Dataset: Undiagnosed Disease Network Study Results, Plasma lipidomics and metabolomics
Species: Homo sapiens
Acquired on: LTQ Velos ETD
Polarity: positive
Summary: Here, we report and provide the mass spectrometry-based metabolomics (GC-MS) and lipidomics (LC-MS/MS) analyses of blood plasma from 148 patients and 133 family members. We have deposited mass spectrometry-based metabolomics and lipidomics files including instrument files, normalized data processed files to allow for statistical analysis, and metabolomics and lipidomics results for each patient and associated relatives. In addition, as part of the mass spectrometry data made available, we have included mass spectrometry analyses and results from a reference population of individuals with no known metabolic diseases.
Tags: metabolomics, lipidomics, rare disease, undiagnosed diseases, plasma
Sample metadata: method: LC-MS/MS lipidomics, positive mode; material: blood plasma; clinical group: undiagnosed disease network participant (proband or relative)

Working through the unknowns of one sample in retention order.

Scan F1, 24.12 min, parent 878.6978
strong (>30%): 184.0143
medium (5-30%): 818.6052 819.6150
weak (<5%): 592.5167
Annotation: Ion formula probably C52H97NO7P+. This scan alone may not settle the call.

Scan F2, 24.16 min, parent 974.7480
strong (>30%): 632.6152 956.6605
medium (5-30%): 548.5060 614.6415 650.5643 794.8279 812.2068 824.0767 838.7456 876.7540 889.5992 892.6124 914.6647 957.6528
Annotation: Ion formula probably C54H104NO13+. This scan alone may not settle the call. Some main peaks are unassigned, so the spectrum may be mixed.

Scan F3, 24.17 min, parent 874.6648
strong (>30%): 146.9818 [C2H5NaO4P+] 691.6003 815.5919 [C47H85NaO7P+ loss of C3H9N]
medium (5-30%): 184.0732 669.6183 [C45H81O3+] 874.6646 [C50H94NNaO7P+ precursor]
Annotation: Probably PC O-42:4, C50H94NO7P, as [M+Na]+. This ion alone may not settle the call.

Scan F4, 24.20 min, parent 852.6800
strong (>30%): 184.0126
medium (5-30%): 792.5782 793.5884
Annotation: Ion formula probably C50H95NO7P+. This scan alone may not settle the call.

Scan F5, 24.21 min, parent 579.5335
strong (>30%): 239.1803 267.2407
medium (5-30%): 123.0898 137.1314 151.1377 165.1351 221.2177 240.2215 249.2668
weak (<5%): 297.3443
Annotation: The ion is C37H71O4+. This scan alone may not settle the call.

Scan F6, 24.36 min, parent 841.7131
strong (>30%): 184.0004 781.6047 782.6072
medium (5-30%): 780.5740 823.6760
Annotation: Ion formula probably C49H98N2O6P+. This scan alone may not settle the call.

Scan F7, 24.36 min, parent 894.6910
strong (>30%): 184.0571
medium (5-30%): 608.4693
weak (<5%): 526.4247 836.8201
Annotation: Ion formula probably C52H97NO8P+. This scan alone may not settle the call.

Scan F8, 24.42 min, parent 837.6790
strong (>30%): 654.6168 778.6092 [C44H86NNaO6P+ loss of C3H9N]
medium (5-30%): 146.9819 [C2H5NaO4P+]
weak (<5%): 837.6846 [C47H95N2NaO6P+ precursor]
Annotation: Probably SM 42:1;O2, C47H95N2O6P, as [M+Na]+.

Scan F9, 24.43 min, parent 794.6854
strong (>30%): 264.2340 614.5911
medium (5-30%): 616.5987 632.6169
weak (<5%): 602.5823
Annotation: The ion is C48H92NO7+. This scan alone may not settle the call.

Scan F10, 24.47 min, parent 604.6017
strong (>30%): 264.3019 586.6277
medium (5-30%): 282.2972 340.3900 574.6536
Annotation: Ion formula probably C40H78NO2+. This scan alone may not settle the call. Some main peaks are unassigned, so the spectrum may be mixed.

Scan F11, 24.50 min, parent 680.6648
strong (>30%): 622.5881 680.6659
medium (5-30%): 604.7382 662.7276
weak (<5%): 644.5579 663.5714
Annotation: Likely inorganic or metal-containing ion.

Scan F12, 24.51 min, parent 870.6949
strong (>30%): 184.0286 [C8H9O3P+•] 794.6930 812.7104
medium (5-30%): 632.6860 650.5718 [C40H76NO5+] 811.6647
Annotation: A weak lead: PC 42:2, C50H97NO8P, [M]+. This scan alone may not settle the call.

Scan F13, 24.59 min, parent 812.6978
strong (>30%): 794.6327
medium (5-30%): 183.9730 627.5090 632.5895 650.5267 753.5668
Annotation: Ion formula probably C48H94NO8+. This scan alone may not settle the call. Some main peaks are unassigned, so the spectrum may be mixed.

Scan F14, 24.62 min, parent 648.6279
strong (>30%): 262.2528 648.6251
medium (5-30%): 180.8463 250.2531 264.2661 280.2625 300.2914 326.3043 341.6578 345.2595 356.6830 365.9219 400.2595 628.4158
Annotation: [M+H]+ of Cer 42:2;O2, C42H81NO3.

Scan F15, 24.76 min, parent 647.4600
strong (>30%): 647.4599 [C42H64O3P+ precursor]
weak (<5%): 347.1780 [C20H28O3P+] 441.2919 591.3987 628.6393 629.6438
Annotation: Ion formula probably C42H64O3P+. This scan alone may not settle the call.
Ranked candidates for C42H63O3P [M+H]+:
Irgafos 168, CC(C)(C)c1ccc(OP(Oc2ccc(C(C)(C)C)cc2C(C)(C)C)Oc2ccc(C(C)(C)C)cc2C(C)(C)C)c(C(C)(C)C)c1: 33%
tris(2,4-dibutylphenyl) phosphite, CCCCc1ccc(OP(Oc2ccc(CCCC)cc2CCCC)Oc2ccc(CCCC)cc2CCCC)c(CCCC)c1: 3%
tris(2,5-dibutylphenyl) phosphite, CCCCc1ccc(CCCC)c(OP(Oc2cc(CCCC)ccc2CCCC)Oc2cc(CCCC)ccc2CCCC)c1: 3%
not listed: 61%

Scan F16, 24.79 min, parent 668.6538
strong (>30%): 264.2688 [C18H34N+] 282.2791 [C18H36NO+] 300.2899 [C18H38NO2+] 650.6444 [C42H84NO3+ loss of H2O]
medium (5-30%): 265.2527 [C18H33O+] 318.3005 [C18H40NO3+] 368.3886 [C24H50NO+] 632.6345 [C42H82NO2+ loss of 2 H2O]
weak (<5%): 252.2687 [C17H34N+]
Annotation: Probably Cer 42:0;O3, C42H85NO4, as [M+H]+.

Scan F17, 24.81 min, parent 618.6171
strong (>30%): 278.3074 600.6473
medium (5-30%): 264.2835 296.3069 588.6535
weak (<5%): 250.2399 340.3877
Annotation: Ion formula probably C41H80NO2+. This scan alone may not settle the call. Some main peaks are unassigned, so the spectrum may be mixed.

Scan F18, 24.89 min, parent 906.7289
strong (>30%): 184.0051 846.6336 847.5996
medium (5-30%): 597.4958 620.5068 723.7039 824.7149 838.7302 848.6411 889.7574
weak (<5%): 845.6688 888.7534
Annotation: Ion formula probably C54H101NO7P+. This scan alone may not settle the call.

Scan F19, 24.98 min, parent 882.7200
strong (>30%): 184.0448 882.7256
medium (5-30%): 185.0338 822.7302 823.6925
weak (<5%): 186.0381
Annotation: Ion formula probably C52H99NO7P+. The selected precursor is its M+2 isotope peak.

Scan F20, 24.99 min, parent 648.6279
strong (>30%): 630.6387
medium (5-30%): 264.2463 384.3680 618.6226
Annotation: The ion is C42H82NO3+. This scan alone may not settle the call. Some main peaks are unassigned, so the spectrum may be mixed.

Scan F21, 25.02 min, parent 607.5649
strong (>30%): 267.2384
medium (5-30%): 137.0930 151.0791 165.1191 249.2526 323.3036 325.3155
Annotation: The ion is C39H75O4+. This scan alone may not settle the call.

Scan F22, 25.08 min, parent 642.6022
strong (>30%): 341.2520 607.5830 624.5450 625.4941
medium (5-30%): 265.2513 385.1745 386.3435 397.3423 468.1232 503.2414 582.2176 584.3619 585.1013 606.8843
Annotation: Ion formula probably C39H80NO5+. Some main peaks are unassigned, so the spectrum may be mixed.

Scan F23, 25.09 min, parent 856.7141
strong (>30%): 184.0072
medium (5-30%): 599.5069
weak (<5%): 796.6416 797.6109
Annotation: Ion formula probably C50H99NO7P+. This scan alone may not settle the call.

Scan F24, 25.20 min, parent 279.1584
strong (>30%): 149.0234 [C8H5O3+]
Annotation: Likely formula C16H22O4 ([M+H]+, ion C16H23O4+). Class: Benzene and substituted derivatives.
Ranked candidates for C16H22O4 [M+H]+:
Dibutyl phthalate, CCCCOC(=O)c1ccccc1C(=O)OCCCC: 29%
Diisobutyl phthalate, CC(C)COC(=O)c1ccccc1C(=O)OCC(C)C: 7%
Octyl hydrogen phthalate, CCCCCCCCOC(=O)c1ccccc1C(=O)O: 6%
MEHP, CCCCC(CC)COC(=O)c1ccccc1C(=O)O: 5%
not listed: 53%

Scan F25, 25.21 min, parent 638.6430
strong (>30%): 284.2951 [C18H38NO+] 620.6348 [C41H82NO2+ loss of H2O]
medium (5-30%): 266.2844 [C18H36N+] 302.3057 [C18H40NO2+] 354.3733 [C23H48NO+] 602.6247 [C41H80NO+ loss of 2 H2O]
Annotation: Probably Cer 41:0;O2, C41H83NO3, as [M+H]+.

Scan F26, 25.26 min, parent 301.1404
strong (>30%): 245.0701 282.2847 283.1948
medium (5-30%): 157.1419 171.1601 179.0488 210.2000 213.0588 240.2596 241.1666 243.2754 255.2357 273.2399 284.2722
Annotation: The ion is C16H22NaO4+. This ion alone may not settle the call. Some main peaks are unassigned, so the spectrum may be mixed.

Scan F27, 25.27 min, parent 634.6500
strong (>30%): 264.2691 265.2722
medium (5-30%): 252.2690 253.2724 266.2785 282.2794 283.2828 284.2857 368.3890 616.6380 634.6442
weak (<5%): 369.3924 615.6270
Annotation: Ion formula probably C42H84NO2+. Some main peaks are unassigned, so the spectrum may be mixed.

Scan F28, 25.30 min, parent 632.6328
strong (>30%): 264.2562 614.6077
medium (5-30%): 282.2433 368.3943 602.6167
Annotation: The ion is C42H82NO2+. This scan alone may not settle the call. Some main peaks are unassigned, so the spectrum may be mixed.

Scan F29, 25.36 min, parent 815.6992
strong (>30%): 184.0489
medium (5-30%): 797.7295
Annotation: Probably SM 42:1;O2, C47H95N2O6P, as [M+H]+.
